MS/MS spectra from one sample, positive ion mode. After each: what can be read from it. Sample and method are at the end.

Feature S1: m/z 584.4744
{"mass": [85.1013,87.0442,89.0598,97.1012,111.1169,117.0910,133.0857,257.2474,282.2745,283.2808,284.2859,300.3091,301.2742,539.5432], "h": [462,108,1000,126,108,162,173,172,219,426,207,150,135,182], "annotation": ["C6H13+","C4H7O2+","C4H9O2+","C7H13+","C8H15+","C6H13O2+","C6H13O3+","C16H33O2+","","","","","C18H37O3+",""]}
Result: Tentatively CCCCCCCCOCCOCCOCCOCCOCCOCCOCCOCCOCCCCCC or a related isomer (C30H62O9, [M+NH4]+). Class: Organooxygen compounds. (p = 0.52). Retention 11.2 min.

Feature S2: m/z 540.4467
{"mass": [85.1013,87.0442,89.0598,97.1012,99.1170,111.1168,117.0911,131.1066,133.0860,177.1122,213.2214,257.2477,301.2739,523.4193], "h": [491,104,1000,131,64,90,150,115,199,75,106,237,204,55], "annotation": ["C6H13+","C4H7O2+","","C7H13+","C7H15+","C8H15+","C6H13O2+","C7H15O2+","","","C14H29O+","C16H33O2+","","C28H59O8+"]}
Result: Tentatively CCCCCCCCCCCCCCOCCOCCOCCOCCOCCOCCOCCO or a related isomer (C28H58O8, [M+NH4]+). (p = 0.52). Retention 11.3 min.
Possible structures for C28H58O8 [M+NH4]+ (probability): CCCCCCCCCCCCCCOCCOCCOCCOCCOCCOCCOCCO (0.16) | CCCCCCCCCCCCOCC(C)OCC(C)OCCOCCOCCOCCOCCO (0.06) | other (0.78)

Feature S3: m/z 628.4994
{"mass": [87.0442,89.0598,107.0702,131.0706,133.0860,177.1122,221.1385,283.1744,327.2007,371.2277,415.2541], "h": [58,1000,20,25,735,200,42,23,27,30,244], "annotation": ["C4H7O2+","C4H9O2+","","","C6H13O3+","C8H17O4+","C10H21O5+","","","","C18H39O10+"]}
Result: Tentatively CCCCCCCCCCCCCCOCCOCCOCCOCCOCCOCCOCCOCCOCCO or a related isomer (C32H66O10, [M+NH4]+). (p = 0.66). Retention 11.3 min.
Possible structures for C32H66O10 [M+NH4]+ (probability): CCCCCCCCCCCCCCOCCOCCOCCOCCOCCOCCOCCOCCOCCO (0.66) | other (0.34)

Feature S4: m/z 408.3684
{"mass": [85.1013,87.0442,89.0598,97.1014,107.0703,126.0914,131.1068,133.0860,144.1021,151.0966,177.1123,195.1228,275.2581,391.3416], "h": [105,34,1000,30,130,82,33,366,67,67,58,709,37,62], "annotation": ["C6H13+","","","","C4H11O3+","","","","","C6H15O4+","","C8H19O5+","","C22H47O5+"]}
Result: Tentatively 2-[2-[2-(2-tetradecoxyethoxy)ethoxy]ethoxy]ethanol, CCCCCCCCCCCCCCOCCOCCOCCOCCO or a related isomer (C22H46O5, [M+NH4]+). (p = 0.62). Retention 11.3 min.
Possible structures for C22H46O5 [M+NH4]+ (probability): 2-[2-[2-(2-tetradecoxyethoxy)ethoxy]ethoxy]ethanol, CCCCCCCCCCCCCCOCCOCCOCCOCCO (0.62) | other (0.38)

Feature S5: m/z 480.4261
{"mass": [85.1014,89.0598,95.0859,97.1016,111.1176,133.0859,154.1230,199.1329,229.1801,239.1491,257.2487,301.2739,369.2651,435.3669], "h": [662,1000,132,150,135,470,202,316,867,655,152,284,271,232], "annotation": ["C6H13+","","C7H11+","C7H13+","C8H15+","","C9H16NO+","C11H19O3+","C13H25O3+","C10H23O6+","C16H33O2+","","",""]}
Result: Tentative composition C26H58NO6+. A better scan would help confirm this. (p = 0.72). Retention 11.3 min.

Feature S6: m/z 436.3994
{"mass": [85.1014,89.0598,131.1065,133.0860,154.1228,155.1262,171.1493,172.1334,172.1527,195.1229,257.2479,315.2894,391.3425,436.4001], "h": [206,981,206,174,1000,467,676,206,295,692,317,165,521,288], "annotation": ["C6H13+","","C7H15O2+","","C9H16NO+","","","C9H18NO2+","","C8H19O5+","","","C22H47O5+","precursor"]}
Result: Tentative composition C24H54NO5+. (p = 0.79). Retention 11.4 min.

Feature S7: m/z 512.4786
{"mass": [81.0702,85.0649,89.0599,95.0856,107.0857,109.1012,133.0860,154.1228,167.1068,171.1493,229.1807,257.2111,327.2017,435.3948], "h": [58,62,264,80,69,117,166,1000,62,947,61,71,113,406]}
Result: Low-mass fragments fit 171.1493 C9H19N2O+, 154.1228 C9H16NO+, 133.0860 C6H13O3+, 109.1012 C8H13+, 107.0857 C8H11+, 95.0856 C7H11+, 89.0599 C4H9O2+, 85.0649 C5H9O+, 81.0702 C6H9+. Possible markers: 133.0860 (polyethylene glycol unit), 89.0599 (polyethylene glycol unit). Retention 11.4 min.

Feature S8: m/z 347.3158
{"mass": [83.0858,85.1013,87.0805,89.0599,95.0856,97.1013,99.1170,103.0754,111.1170,133.0862,151.0966,213.2210,271.2616,317.2057], "h": [62,1000,252,606,43,130,89,436,79,64,413,67,51,63], "annotation": ["C6H11+","C6H13+","C5H11O+","","C7H11+","C7H13+","C7H15+","C5H11O2+","C8H15+","","C6H15O4+","C14H29O+","",""]}
Result: Ion C20H43O4+, likely [M+H]+ of C20H42O4; structure open. (p = 0.98). Retention 11.4 min.
Possible structures for C20H42O4 [M+H]+ (probability): 2-[2-(2-tetradecoxyethoxy)ethoxy]ethanol, CCCCCCCCCCCCCCOCCOCCOCCO (0.16) | CCCCCCCCCCCCOCCOCC(C)OCC(C)O (in silico) (0.05) | other (0.79)

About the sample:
Source given for the study: environmental samples
MS platform: Q Exactive
Study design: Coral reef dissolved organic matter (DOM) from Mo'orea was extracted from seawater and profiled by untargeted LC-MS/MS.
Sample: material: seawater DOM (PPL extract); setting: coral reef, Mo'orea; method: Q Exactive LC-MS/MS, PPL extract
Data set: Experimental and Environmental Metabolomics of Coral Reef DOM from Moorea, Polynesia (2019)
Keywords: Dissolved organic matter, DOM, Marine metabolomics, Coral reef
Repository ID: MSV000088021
